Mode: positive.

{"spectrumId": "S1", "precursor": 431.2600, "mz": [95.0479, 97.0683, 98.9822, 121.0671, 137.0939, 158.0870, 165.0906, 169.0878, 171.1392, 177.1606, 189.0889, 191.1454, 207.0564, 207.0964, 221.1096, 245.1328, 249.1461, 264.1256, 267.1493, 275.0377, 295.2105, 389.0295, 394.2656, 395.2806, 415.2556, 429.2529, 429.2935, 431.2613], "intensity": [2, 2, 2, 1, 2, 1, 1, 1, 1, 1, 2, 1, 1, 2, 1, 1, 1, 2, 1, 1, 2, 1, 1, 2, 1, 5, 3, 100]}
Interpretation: Ion formula probably C20H40NaO8+. This ion alone may not settle the call. Eluted at 296 s.

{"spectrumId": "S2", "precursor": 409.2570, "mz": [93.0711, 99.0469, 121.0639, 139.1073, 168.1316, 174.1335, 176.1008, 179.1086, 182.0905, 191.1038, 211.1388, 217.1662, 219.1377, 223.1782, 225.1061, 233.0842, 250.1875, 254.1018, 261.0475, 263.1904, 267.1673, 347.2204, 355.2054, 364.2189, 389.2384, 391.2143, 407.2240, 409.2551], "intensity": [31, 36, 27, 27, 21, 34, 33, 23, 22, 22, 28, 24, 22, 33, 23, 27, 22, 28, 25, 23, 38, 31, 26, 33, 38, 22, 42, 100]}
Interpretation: Ion formula probably C23H37O6+. Much of the strong signal is not assigned to this ion. Eluted at 290 s.

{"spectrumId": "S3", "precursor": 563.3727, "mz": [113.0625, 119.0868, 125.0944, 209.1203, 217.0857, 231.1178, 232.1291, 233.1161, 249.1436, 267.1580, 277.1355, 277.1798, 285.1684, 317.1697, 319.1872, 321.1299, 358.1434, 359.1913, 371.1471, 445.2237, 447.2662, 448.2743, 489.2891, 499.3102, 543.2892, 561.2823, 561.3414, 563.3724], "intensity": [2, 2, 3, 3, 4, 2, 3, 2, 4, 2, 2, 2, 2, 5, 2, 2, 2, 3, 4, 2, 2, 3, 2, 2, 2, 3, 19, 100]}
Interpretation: Ion formula probably C27H56NaO10+. This ion alone may not settle the call. Eluted at 287 s.

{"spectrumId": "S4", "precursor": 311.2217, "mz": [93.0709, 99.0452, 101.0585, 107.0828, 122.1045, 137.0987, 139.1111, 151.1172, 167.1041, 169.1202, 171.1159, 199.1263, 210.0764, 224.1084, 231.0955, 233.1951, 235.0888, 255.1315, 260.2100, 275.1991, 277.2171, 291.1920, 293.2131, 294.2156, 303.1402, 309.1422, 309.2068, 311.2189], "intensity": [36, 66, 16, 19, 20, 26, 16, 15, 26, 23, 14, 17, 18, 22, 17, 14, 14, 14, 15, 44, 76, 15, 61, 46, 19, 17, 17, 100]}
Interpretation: Ion formula probably C18H31O4+. A better scan would help confirm this. Eluted at 296 s.

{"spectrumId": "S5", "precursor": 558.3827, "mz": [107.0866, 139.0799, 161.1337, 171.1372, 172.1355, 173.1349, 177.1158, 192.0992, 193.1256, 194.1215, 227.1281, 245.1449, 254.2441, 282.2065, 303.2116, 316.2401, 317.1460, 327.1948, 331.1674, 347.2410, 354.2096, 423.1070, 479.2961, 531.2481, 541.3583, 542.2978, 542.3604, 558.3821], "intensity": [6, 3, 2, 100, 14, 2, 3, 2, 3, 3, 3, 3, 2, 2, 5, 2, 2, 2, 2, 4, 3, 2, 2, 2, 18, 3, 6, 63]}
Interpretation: Ion formula probably C26H56NO11+. Eluted at 300 s.
Fragment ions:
  m/z 171.1372 C10H19O2+
  m/z 303.2116 C23H27+
  m/z 541.3583 C26H53O11+ (loss of NH3)
  m/z 558.3821 C26H56NO11+ precursor

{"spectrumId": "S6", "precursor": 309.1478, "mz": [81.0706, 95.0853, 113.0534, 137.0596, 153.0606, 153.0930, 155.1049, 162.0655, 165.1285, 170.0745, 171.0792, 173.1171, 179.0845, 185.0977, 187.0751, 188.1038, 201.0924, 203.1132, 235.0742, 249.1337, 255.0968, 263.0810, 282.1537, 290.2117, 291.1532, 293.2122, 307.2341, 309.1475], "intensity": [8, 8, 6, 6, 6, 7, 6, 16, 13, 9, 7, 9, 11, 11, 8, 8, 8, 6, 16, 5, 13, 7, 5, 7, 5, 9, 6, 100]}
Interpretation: Ion formula probably C20H21O3+. Eluted at 290 s.

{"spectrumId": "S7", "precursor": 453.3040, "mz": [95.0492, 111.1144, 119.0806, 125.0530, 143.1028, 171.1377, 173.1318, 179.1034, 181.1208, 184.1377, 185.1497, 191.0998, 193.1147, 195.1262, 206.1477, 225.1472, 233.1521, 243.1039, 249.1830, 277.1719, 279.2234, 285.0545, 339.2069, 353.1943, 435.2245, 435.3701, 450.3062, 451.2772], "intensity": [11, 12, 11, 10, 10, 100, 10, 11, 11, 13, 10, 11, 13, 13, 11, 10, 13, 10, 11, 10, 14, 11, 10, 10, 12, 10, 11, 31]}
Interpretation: The ion is C22H45O9+. A better scan would help confirm this. Eluted at 299 s.

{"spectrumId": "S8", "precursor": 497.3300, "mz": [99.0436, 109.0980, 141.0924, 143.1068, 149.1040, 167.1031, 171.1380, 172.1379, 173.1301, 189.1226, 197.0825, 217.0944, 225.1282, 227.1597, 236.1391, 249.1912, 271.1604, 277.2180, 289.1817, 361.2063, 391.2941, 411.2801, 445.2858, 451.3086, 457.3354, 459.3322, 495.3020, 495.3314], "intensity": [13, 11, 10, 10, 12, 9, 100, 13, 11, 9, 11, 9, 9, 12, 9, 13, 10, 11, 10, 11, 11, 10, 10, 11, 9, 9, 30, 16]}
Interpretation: Ion formula probably C24H49O10+. A better scan would help confirm this. Eluted at 300 s.

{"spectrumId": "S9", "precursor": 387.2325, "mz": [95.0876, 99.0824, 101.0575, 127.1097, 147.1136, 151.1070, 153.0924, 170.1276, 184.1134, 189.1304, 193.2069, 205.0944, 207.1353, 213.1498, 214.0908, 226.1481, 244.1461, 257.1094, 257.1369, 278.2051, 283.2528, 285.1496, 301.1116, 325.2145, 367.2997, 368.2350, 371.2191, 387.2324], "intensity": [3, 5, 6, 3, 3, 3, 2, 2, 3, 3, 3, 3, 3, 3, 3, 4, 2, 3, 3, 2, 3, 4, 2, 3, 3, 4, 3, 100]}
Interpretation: Low-mass fragments fit 170.1276 C8H16N3O+, 151.1070 C5H15N2O3+. Eluted at 295 s.

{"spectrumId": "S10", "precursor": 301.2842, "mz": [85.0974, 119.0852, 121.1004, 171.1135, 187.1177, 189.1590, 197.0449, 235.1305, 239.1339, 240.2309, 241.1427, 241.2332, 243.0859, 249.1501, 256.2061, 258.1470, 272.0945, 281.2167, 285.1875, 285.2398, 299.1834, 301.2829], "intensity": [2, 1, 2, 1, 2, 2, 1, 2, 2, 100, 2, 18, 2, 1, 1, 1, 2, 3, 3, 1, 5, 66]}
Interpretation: C17H37N2O2+; most likely C17H36N2O2 as [M+H]+. No structure assigned. A better scan would help confirm this. Eluted at 287 s.
Structure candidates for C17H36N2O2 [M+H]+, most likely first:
  0.45 lauramidopropyl dimethylamine oxide, CCCCCCCCCCCC(=O)NCCC[N+](C)(C)[O-]
  0.55 none of these
Fragment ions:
  m/z 240.2309 C15H30NO+ (loss of C2H7NO)
  m/z 301.2829 C17H37N2O2+ precursor

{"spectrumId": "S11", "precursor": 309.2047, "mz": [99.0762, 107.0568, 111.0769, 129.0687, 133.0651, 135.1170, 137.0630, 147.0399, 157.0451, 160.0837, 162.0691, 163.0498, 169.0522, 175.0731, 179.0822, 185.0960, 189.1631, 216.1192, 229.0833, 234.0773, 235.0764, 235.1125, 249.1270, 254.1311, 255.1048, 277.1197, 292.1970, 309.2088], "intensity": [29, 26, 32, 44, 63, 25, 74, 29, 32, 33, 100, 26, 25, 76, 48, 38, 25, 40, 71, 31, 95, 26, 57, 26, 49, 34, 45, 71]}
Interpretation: Ion formula probably C18H29O4+. Eluted at 287 s.

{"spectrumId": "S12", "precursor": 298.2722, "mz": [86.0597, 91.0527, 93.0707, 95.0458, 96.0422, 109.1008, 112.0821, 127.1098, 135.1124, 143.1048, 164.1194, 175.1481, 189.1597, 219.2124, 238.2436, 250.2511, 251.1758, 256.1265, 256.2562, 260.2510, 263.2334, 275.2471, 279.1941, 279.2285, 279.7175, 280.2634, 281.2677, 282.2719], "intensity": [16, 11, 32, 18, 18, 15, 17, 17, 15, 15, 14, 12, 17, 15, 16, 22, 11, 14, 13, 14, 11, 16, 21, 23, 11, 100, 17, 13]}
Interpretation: Low-mass fragments fit 109.1008 C8H13+, 86.0597 C4H8NO+. Eluted at 294 s.

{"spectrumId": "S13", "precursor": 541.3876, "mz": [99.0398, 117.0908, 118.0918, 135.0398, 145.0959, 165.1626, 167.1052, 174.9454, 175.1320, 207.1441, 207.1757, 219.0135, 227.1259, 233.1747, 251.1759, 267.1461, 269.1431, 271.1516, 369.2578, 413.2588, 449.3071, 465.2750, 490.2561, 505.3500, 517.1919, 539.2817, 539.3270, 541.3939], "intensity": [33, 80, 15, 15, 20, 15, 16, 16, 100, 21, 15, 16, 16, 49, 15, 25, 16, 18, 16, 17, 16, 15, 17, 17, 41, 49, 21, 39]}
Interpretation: Low-mass fragments fit 165.1626 C12H21+, 145.0959 C6H13N2O2+. Eluted at 287 s.

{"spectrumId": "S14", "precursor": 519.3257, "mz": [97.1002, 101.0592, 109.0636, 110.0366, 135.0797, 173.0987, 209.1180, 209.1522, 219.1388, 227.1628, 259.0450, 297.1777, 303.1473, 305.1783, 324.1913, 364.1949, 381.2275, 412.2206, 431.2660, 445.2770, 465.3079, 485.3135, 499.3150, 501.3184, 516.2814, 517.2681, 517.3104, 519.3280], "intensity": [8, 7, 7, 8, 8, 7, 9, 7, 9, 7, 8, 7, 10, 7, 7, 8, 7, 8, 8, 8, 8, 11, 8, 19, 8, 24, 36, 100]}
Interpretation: Ion formula probably C28H48NaO7+. A better scan would help confirm this. Eluted at 291 s.

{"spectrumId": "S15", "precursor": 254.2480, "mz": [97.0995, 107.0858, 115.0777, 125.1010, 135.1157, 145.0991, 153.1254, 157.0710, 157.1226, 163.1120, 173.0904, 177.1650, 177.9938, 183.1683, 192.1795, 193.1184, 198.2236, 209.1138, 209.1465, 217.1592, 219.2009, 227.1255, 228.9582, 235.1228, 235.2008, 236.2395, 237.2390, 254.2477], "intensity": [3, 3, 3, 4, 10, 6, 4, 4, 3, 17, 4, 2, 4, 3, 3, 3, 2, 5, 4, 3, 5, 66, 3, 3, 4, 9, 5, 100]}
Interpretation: The ion is C16H32NO+. A better scan would help confirm this. Eluted at 298 s.

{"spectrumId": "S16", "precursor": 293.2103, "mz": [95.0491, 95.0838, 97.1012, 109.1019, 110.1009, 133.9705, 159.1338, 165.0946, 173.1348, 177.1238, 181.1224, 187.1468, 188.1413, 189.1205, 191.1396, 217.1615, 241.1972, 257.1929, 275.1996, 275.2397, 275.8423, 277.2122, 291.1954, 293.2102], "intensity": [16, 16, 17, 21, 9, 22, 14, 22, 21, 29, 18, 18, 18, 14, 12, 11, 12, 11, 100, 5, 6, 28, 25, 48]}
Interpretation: C18H29O3+; most likely C18H28O3 as [M+H]+. No structure assigned. Eluted at 295 s.

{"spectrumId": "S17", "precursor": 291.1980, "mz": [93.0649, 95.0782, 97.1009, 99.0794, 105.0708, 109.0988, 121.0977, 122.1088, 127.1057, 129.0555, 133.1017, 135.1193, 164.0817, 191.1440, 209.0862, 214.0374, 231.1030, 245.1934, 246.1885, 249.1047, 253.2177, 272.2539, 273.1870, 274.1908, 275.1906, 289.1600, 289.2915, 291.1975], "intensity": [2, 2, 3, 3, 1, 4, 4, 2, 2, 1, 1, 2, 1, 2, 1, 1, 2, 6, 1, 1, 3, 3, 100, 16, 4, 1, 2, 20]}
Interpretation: Neutral losses: H2O to 273.1870. Ranked ion formulas (unconfirmed): C15H31O3S+, score 0.58. Top candidate: [M+H]+ of C15H30O3S. Under C15H31O3S+: fragment formulas: 273.1870 C15H29O2S+, 245.1934 C14H29OS+. Eluted at 285 s.

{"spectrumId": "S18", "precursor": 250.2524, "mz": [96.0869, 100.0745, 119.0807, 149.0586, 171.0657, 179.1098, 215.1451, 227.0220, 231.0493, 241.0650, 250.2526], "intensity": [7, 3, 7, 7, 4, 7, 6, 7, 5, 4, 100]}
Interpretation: Ion formula probably C17H32N+. A better scan would help confirm this. Eluted at 294 s.

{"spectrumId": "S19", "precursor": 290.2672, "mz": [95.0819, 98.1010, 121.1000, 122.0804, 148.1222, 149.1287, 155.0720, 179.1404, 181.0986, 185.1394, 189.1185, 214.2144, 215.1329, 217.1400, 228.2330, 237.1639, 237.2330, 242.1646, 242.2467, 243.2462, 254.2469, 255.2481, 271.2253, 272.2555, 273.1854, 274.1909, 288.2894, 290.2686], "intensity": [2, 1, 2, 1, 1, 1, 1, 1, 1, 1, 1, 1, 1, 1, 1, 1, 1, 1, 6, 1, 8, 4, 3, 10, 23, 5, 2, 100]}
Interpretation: Ion formula probably C16H36NO3+. A better scan would help confirm this. Eluted at 286 s.

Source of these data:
Acquired on: maXis
Run type: blank
Study: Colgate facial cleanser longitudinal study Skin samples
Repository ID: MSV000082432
